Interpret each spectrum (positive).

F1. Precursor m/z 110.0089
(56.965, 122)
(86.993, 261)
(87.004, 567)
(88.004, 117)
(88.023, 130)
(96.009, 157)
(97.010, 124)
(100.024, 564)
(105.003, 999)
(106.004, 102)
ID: Likely magnesium adduct ion: MgC3H4NO2+. (p = 0.96). Observed at 150 s.

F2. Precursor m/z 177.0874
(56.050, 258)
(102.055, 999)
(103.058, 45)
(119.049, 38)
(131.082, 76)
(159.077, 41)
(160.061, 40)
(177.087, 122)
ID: [M+H]+ of C6H12N2O4, probably Ethylenediaminediacetic acid, O=C(O)CNCCNCC(=O)O. Likely class: Carboxylic acids and derivatives. (p = 0.72). Observed at 149 s.
Annotated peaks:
- 56.050 = C3H6N+
- 102.055 = C4H8NO2+ (*CCNCC(=O)O)
- 131.082 = C5H11N2O2+ loss of CH2O2
- 159.077 = C6H11N2O3+ loss of H2O
- 160.061 = C6H10NO4+ loss of NH3
- 177.087 = precursor
Chance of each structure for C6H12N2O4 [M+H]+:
- Ethylenediaminediacetic acid, O=C(O)CNCCNCC(=O)O (72%)
- 2-[2-aminoethyl(carboxymethyl)amino]acetic acid, NCCN(CC(=O)O)CC(=O)O (11%)
- something else (17%)

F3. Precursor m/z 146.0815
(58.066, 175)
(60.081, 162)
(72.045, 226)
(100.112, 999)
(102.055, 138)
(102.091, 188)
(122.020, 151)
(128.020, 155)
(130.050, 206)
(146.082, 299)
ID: Ion formula probably C6H12NO3+. (p = 0.81). Observed at 150 s.
Annotated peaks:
- 58.066 = C3H8N+ loss of C3H4O3
- 60.081 = C3H10N+ loss of C3H2O3
- 72.045 = C3H6NO+ loss of C3H6O2
- 102.055 = C4H8NO2+ loss of C2H4O
- 102.091 = C5H12NO+ loss of CO2
- 130.050 = C5H8NO3+ loss of CH4
- 146.082 = precursor

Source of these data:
Organism or sample type: Rattus norvegicus
MS platform: Q Exactive
Sample metadata: sex: male
Project: Nicotine Feeding Response Metabolomics
MassIVE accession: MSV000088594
